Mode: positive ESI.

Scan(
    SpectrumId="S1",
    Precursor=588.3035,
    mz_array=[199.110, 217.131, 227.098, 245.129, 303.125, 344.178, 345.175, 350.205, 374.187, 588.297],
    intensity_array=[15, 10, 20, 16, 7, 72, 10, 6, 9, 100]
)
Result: Likely formula C29H41N5O8 ([M+H]+, ion C29H42N5O8+). This scan alone may not settle the call. Confidence 0.89. RT = 176 s.
Peak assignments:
m/z 199.110 C14H15O+
m/z 227.098 C5H15N4O6+
m/z 303.125 C18H15N4O+
m/z 345.175 C14H25N4O6+
m/z 588.297 C29H42N5O8+ precursor

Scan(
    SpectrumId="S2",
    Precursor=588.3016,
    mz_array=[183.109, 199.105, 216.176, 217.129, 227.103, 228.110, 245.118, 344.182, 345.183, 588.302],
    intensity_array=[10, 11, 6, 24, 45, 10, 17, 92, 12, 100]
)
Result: Likely formula C29H41N5O8 ([M+H]+, ion C29H42N5O8+). Confidence 0.89. RT = 179 s.
Peak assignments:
m/z 183.109 C4H15N4O4+
m/z 217.129 C8H17N4O3+
m/z 227.103 C10H15N2O4+
m/z 588.302 C29H42N5O8+ precursor
Structure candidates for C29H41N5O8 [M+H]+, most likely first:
CC(C)C(NC(=O)C(CCC(=O)O)NC(=O)C1CCCN1C(=O)C(Cc1ccccc1)NC(=O)C1CCCN1)C(=O)O (in silico) (8%)
CC(C)C(NC(=O)C(CCC(=O)O)NC(=O)C1CCCN1C(=O)C1CCCN1C(=O)C(N)Cc1ccccc1)C(=O)O (in silico) (3%)
none of these (89%)

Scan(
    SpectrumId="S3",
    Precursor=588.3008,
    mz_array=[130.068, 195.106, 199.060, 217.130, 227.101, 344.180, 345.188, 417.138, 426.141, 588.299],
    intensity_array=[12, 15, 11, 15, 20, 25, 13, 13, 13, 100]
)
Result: Likely formula C29H41N5O8 ([M+H]+, ion C29H42N5O8+). This scan alone may not settle the call. Confidence 0.89. RT = 181 s.
Peak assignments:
m/z 195.106 C5H15N4O4+
m/z 227.101 C10H15N2O4+
m/z 417.138 C19H21N4O7+
m/z 588.299 C29H42N5O8+ precursor

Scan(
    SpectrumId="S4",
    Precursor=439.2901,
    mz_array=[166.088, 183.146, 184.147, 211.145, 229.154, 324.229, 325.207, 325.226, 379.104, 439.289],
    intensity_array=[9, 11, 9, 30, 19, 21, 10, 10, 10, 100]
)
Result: Likely formula C22H38N4O5 ([M+H]+, ion C22H39N4O5+). This scan alone may not settle the call. Confidence 0.93. RT = 182 s.
Peak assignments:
m/z 229.154 C11H21N2O3+
m/z 324.229 C17H30N3O3+
m/z 325.207 C17H29N2O4+
m/z 325.226 C21H29N2O+
m/z 439.289 C22H39N4O5+ precursor
Structure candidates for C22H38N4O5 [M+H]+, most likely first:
CCC(C)C(N)C(=O)N1CCCC1C(=O)NC(CC(C)C)C(=O)N1CCCC1C(=O)O (in silico) (6%)
CC(C)CC(N)C(=O)N1CCCC1C(=O)NC(CC(C)C)C(=O)N1CCCC1C(=O)O (in silico) (6%)
CCC(C)C(NC(=O)C1CCCN1C(=O)C(N)CC(C)C)C(=O)N1CCCC1C(=O)O (in silico) (4%)
none of these (84%)

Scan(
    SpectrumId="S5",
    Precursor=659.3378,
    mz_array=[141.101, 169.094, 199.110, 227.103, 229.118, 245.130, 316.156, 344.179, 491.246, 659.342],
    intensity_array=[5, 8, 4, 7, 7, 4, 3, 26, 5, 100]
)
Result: Likely formula C32H46N6O9 ([M+H]+, ion C32H47N6O9+). Likely class: Carboxylic acids and derivatives. This scan alone may not settle the call. Confidence 0.93. RT = 183 s.
Peak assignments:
m/z 141.101 C7H13N2O+
m/z 199.110 C14H15O+
m/z 659.342 C32H47N6O9+ precursor
Structure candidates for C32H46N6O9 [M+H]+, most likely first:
CC(N)C(=O)N1CCCC1C(=O)NC(Cc1ccccc1)C(=O)N1CCCC1C(=O)NC(CCC(=O)O)C(=O)NC(C(=O)O)C(C)C (in silico) (21%)
none of these (79%)

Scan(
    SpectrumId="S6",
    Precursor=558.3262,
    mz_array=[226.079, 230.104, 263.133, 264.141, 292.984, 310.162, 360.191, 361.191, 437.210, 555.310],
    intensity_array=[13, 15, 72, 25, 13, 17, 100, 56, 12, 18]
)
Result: Tentative composition C29H44N5O6+. Confidence 0.58. RT = 185 s.
Peak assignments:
m/z 263.133 C9H19N4O5+
m/z 264.141 C11H22NO6+
m/z 360.191 C19H26N3O4+

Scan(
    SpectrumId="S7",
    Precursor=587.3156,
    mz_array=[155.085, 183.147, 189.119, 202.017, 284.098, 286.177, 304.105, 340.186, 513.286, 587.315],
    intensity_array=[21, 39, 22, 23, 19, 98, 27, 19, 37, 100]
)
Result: Likely formula C29H42N6O7 ([M+H]+, ion C29H43N6O7+). Likely class: Polypeptides. This scan alone may not settle the call. Confidence 0.89. RT = 186 s.
Peak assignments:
m/z 155.085 C12H11+
m/z 284.098 C10H14N5O5+
m/z 513.286 C26H37N6O5+ (loss of C3H6O2)
m/z 587.315 C29H43N6O7+ precursor
Structure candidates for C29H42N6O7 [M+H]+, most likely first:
CC(C)CC(NC(=O)C1CCCN1C(=O)C(Cc1ccccc1)NC(=O)C1CCCN1C(=O)CN)C(=O)NCC(=O)O (in silico) (10%)
CCC(C)C(NC(=O)C1CCCN1C(=O)C(Cc1ccccc1)NC(=O)C1CCCN1C(=O)CN)C(=O)NCC(=O)O (in silico) (5%)
none of these (85%)

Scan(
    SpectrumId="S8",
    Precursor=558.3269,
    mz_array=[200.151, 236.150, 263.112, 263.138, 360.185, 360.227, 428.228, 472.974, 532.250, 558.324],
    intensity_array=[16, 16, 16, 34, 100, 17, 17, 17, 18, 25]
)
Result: Tentatively CC(C)C(N)C(=O)NC(C(=O)N1CCCC1C(=O)N1CCCC1C(=O)NC(Cc1ccccc1)C(=O)O)C(C)C or a related isomer (C29H43N5O6, [M+H]+). Likely class: Polypeptides. This scan alone may not settle the call. Confidence 0.62. RT = 187 s.
Peak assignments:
m/z 263.112 C12H15N4O3+
m/z 263.138 C14H19N2O3+
m/z 360.185 C14H26N5O6+
m/z 558.324 C29H44N5O6+ precursor
Structure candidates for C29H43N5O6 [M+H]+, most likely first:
CC(C)C(N)C(=O)NC(C(=O)N1CCCC1C(=O)N1CCCC1C(=O)NC(Cc1ccccc1)C(=O)O)C(C)C (62%)
none of these (38%)

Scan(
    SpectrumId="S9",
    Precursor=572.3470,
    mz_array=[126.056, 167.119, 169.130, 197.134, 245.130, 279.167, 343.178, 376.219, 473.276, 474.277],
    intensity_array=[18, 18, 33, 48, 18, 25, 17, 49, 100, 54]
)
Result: Likely formula C30H45N5O6 ([M+H]+, ion C30H46N5O6+). This scan alone may not settle the call. Confidence 0.73. RT = 201 s.
Peak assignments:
m/z 126.056 C6H8NO2+
m/z 167.119 C9H15N2O+
m/z 197.134 C15H17+
m/z 343.178 C18H23N4O3+
m/z 473.276 C25H37N4O5+ (loss of C5H9NO)
m/z 474.277 C29H36N3O3+ (loss of CH10N2O3)
Structure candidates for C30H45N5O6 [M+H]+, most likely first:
CC(C)CC(NC(=O)C(Cc1ccccc1)NC(=O)C1CCCN1C(=O)C1CCCN1C(=O)C(N)C(C)C)C(=O)O (22%)
none of these (78%)

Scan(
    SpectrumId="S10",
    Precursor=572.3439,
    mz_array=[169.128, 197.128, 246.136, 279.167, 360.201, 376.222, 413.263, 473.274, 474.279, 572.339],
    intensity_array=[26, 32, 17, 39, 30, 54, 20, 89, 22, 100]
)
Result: Likely formula C30H45N5O6 ([M+H]+, ion C30H46N5O6+). Likely class: Polypeptides. This scan alone may not settle the call. Confidence 0.93. RT = 206 s.
Peak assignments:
m/z 197.128 C10H17N2O2+
m/z 246.136 C12H16N5O+
m/z 360.201 C18H26N5O3+
m/z 473.274 C25H37N4O5+ (loss of C5H9NO)
m/z 572.339 C30H46N5O6+ precursor
Structure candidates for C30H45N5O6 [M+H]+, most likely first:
CC(C)CC(NC(=O)C(Cc1ccccc1)NC(=O)C1CCCN1C(=O)C1CCCN1C(=O)C(N)C(C)C)C(=O)O (40%)
CCC(C)C(NC(=O)C(Cc1ccccc1)NC(=O)C1CCCN1C(=O)C1CCCN1C(=O)C(N)C(C)C)C(=O)O (in silico) (3%)
none of these (57%)

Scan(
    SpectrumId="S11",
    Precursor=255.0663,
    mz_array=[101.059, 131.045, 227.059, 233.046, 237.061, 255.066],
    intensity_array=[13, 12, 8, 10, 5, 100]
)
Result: Ion formula C15H11O4+; adduct and structure open. This scan alone may not settle the call. RT = 207 s

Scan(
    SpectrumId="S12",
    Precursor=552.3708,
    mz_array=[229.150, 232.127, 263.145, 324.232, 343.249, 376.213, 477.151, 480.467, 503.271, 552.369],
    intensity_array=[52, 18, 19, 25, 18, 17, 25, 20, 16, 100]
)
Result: Tentative composition C28H50N5O6+. This scan alone may not settle the call. RT = 213 s

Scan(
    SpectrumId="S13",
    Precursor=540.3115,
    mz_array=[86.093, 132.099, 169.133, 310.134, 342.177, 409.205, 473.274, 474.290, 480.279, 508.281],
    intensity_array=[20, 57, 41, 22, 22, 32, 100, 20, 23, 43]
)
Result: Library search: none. No formula scored well. Mass differences fit CH4O to 508.281. RT = 246 s

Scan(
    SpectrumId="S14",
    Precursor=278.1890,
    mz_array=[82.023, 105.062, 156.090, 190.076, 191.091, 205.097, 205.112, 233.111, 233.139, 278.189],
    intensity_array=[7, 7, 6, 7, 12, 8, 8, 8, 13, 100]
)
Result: Ion formula C20H24N+; adduct and structure open. This scan alone may not settle the call. RT = 252 s

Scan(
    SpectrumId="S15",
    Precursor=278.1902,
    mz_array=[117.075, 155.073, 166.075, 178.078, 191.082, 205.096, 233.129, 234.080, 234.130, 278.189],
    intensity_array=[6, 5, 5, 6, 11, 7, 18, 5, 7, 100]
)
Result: Tentative composition C20H24N+. RT = 252 s

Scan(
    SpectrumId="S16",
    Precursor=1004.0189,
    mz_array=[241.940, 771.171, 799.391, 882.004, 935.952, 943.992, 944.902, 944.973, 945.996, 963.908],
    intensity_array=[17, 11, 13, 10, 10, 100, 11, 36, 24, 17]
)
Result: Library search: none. No formula scored well. Mass differences fit C2H4O2 to 943.992, C5H8 to 935.952. RT = 308 s

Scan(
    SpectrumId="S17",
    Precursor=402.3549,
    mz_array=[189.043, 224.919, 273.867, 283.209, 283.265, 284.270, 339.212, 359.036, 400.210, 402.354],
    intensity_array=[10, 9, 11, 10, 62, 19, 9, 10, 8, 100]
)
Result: Ion formula C23H48NO4+; adduct and structure open. This scan alone may not settle the call. RT = 374 s

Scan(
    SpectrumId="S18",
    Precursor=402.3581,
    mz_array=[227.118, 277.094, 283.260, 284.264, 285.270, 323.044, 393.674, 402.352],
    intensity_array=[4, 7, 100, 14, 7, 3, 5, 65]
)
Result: Tentative composition C23H48NO4+. This scan alone may not settle the call. Confidence 0.82. RT = 375 s.
Peak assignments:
m/z 283.260 C18H35O2+
m/z 402.352 C23H48NO4+ precursor

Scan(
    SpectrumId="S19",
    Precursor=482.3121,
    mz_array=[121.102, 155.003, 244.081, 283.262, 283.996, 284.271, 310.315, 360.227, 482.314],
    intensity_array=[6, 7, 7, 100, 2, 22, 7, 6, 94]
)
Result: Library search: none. Formula candidates: C23H48NO7S+, score 0.09. Small ions: 121.102 C9H13+. RT = 376 s

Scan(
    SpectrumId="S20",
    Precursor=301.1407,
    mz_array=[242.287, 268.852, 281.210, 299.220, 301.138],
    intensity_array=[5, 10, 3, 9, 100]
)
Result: Tentative composition C16H22NaO4+. This scan alone may not settle the call. RT = 377 s

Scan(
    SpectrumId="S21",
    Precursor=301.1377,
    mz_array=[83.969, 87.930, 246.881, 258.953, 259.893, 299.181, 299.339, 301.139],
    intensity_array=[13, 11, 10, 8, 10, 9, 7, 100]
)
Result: Tentative composition C16H22NaO4+. This scan alone may not settle the call. RT = 380 s

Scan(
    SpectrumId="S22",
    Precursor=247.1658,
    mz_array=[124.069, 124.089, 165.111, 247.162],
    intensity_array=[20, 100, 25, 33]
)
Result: Tentative composition C12H19N6+. This scan alone may not settle the call. Much of the strong signal is not assigned to this ion. RT = 389 s

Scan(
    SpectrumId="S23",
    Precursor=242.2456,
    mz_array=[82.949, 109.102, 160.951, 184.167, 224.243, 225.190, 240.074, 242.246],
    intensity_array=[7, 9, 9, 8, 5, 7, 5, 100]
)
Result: Tentative composition C15H32NO+. This scan alone may not settle the call. RT = 397 s

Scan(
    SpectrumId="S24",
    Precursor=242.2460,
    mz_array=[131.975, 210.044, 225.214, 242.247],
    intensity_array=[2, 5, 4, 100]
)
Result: Tentative composition C15H32NO+. This scan alone may not settle the call. RT = 398 s

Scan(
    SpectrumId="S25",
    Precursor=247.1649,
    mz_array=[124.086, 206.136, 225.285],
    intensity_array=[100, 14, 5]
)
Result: Tentative composition C12H19N6+. This scan alone may not settle the call. Confidence 0.86. RT = 401 s.
Peak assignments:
m/z 124.086 C6H10N3+

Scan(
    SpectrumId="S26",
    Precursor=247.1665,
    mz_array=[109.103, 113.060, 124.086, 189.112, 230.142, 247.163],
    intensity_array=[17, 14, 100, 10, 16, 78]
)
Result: Tentative composition C12H19N6+. This scan alone may not settle the call. Confidence 0.89. RT = 410 s.
Peak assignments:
m/z 124.086 C6H10N3+
m/z 189.112 C10H13N4+ (loss of C2H6N2)
m/z 230.142 C12H16N5+ (loss of NH3)
m/z 247.163 C12H19N6+ precursor

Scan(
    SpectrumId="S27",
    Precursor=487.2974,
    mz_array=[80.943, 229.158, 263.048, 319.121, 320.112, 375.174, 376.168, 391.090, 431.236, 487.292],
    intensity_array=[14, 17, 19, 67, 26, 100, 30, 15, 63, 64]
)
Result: [M+H]+ of C29H43O4P; best candidate, uncertain: CC(C)(C)c1cc2c(c(C(C)(C)C)c1)OP(=O)(O)Oc1c(cc(C(C)(C)C)cc1C(C)(C)C)C2. Likely class: Organic phosphoric acids and derivatives. This scan alone may not settle the call. Confidence 0.51. RT = 412 s.
Peak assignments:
m/z 229.158 C16H21O+
m/z 375.174 C21H28O4P+
m/z 431.236 C25H36O4P+ (loss of C4H8)
m/z 487.292 C29H44O4P+ precursor
Structure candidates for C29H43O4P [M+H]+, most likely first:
CC(C)(C)c1cc2c(c(C(C)(C)C)c1)OP(=O)(O)Oc1c(cc(C(C)(C)C)cc1C(C)(C)C)C2 (51%)
COP1(=O)Oc2c(cc(C(C)(C)C)cc2C(C)(C)C)-c2cc(C(C)(C)C)cc(C(C)(C)C)c2O1 (3%)
CC(C)(C)c1cc(C(C)(C)C)c2cc1Cc1cc(c(C(C)(C)C)cc1C(C)(C)C)OP(=O)(O)O2 (3%)
none of these (43%)

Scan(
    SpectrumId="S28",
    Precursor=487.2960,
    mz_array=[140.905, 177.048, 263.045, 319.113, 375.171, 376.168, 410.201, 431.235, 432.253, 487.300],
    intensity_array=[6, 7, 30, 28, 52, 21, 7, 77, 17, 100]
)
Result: Tentative composition C29H44O4P+. This scan alone may not settle the call. Confidence 0.76. RT = 412 s.
Peak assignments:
m/z 263.045 C13H12O4P+
m/z 375.171 C21H28O4P+
m/z 431.235 C25H36O4P+ (loss of C4H8)
m/z 487.300 C29H44O4P+ precursor
Structure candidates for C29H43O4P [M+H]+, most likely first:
CC(C)(C)c1cc2c(c(C(C)(C)C)c1)OP(=O)(O)Oc1c(cc(C(C)(C)C)cc1C(C)(C)C)C2 (31%)
none of these (69%)

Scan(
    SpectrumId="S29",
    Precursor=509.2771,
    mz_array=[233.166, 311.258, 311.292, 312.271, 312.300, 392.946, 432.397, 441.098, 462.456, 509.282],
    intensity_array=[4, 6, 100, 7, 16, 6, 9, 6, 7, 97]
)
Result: Tentative composition C29H43NaO4P+. This ion alone may not settle the call. RT = 413 s

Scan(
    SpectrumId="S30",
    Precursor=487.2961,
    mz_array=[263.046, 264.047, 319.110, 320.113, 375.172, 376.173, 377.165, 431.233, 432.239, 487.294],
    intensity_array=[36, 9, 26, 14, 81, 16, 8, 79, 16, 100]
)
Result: [M+H]+ of C29H43O4P; best candidate, uncertain: CC(C)(C)c1cc2c(c(C(C)(C)C)c1)OP(=O)(O)Oc1c(cc(C(C)(C)C)cc1C(C)(C)C)C2. Likely class: Organic phosphoric acids and derivatives. Confidence 0.55. RT = 414 s.
Peak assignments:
m/z 319.110 C17H20O4P+
m/z 375.172 C21H28O4P+
m/z 431.233 C25H36O4P+ (loss of C4H8)
m/z 487.294 C29H44O4P+ precursor
Structure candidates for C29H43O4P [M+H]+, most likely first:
CC(C)(C)c1cc2c(c(C(C)(C)C)c1)OP(=O)(O)Oc1c(cc(C(C)(C)C)cc1C(C)(C)C)C2 (55%)
COP1(=O)Oc2c(cc(C(C)(C)C)cc2C(C)(C)C)-c2cc(C(C)(C)C)cc(C(C)(C)C)c2O1 (3%)
CC(C)(C)c1cc(C(C)(C)C)c2cc1Cc1cc(c(C(C)(C)C)cc1C(C)(C)C)OP(=O)(O)O2 (3%)
none of these (39%)

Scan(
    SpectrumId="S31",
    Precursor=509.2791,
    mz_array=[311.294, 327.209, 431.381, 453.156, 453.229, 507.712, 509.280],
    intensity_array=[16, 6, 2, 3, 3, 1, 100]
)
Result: Tentative composition C29H43NaO4P+. This ion alone may not settle the call. RT = 414 s

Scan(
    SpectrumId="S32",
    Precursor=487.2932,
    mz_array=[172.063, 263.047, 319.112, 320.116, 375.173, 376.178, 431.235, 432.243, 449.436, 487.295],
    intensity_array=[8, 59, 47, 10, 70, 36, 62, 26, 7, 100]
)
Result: [M+H]+ of C29H43O4P; best candidate, uncertain: CC(C)(C)c1cc2c(c(C(C)(C)C)c1)OP(=O)(O)Oc1c(cc(C(C)(C)C)cc1C(C)(C)C)C2. Confidence 0.51. RT = 415 s.
Peak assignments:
m/z 375.173 C21H28O4P+
m/z 431.235 C25H36O4P+ (loss of C4H8)
m/z 487.295 C29H44O4P+ precursor
Structure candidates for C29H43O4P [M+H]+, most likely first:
CC(C)(C)c1cc2c(c(C(C)(C)C)c1)OP(=O)(O)Oc1c(cc(C(C)(C)C)cc1C(C)(C)C)C2 (51%)
CC(C)(C)c1ccc2c(C(C)(C)C)c1Cc1c(C(C)(C)C)ccc(c1C(C)(C)C)OP(=O)(O)O2 (4%)
COP1(=O)Oc2c(cc(C(C)(C)C)cc2C(C)(C)C)-c2cc(C(C)(C)C)cc(C(C)(C)C)c2O1 (4%)
CC(C)(C)c1cc2c(c(C(C)(C)C)c1)Cc1c(cc(C(C)(C)C)cc1C(C)(C)C)OP(=O)(O)O2 (4%)
none of these (37%)

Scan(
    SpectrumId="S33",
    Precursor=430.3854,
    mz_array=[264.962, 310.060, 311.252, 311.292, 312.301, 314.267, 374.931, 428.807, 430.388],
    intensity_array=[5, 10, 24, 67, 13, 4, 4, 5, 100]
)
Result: Tentative composition C25H52NO4+. This scan alone may not settle the call. Confidence 0.72. RT = 415 s.
Peak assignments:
m/z 311.292 C20H39O2+
m/z 314.267 C18H36NO3+
m/z 430.388 C25H52NO4+ precursor

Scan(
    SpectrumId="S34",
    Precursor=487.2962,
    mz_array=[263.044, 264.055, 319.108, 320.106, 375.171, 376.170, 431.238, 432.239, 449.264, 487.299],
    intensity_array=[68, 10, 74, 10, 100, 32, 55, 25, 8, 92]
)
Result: [M+H]+ of C29H43O4P; best candidate, uncertain: CC(C)(C)c1cc2c(c(C(C)(C)C)c1)OP(=O)(O)Oc1c(cc(C(C)(C)C)cc1C(C)(C)C)C2. Likely class: Organic phosphoric acids and derivatives. Confidence 0.55. RT = 416 s.
Peak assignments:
m/z 263.044 C13H12O4P+
m/z 319.108 C17H20O4P+
m/z 375.171 C21H28O4P+
m/z 487.299 C29H44O4P+ precursor
Structure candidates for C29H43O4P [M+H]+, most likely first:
CC(C)(C)c1cc2c(c(C(C)(C)C)c1)OP(=O)(O)Oc1c(cc(C(C)(C)C)cc1C(C)(C)C)C2 (55%)
COP1(=O)Oc2c(cc(C(C)(C)C)cc2C(C)(C)C)-c2cc(C(C)(C)C)cc(C(C)(C)C)c2O1 (3%)
CC(C)(C)c1cc(C(C)(C)C)c2cc1Cc1cc(c(C(C)(C)C)cc1C(C)(C)C)OP(=O)(O)O2 (3%)
none of these (39%)

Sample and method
Organism: Staphylococcus aureus
Acquired on: maXis
Clinical group: atopic dermatitis
Material: bacterial isolate extract
Extract: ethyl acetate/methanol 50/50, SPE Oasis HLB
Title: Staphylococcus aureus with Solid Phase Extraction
Keywords: metabolomics, LC-MS
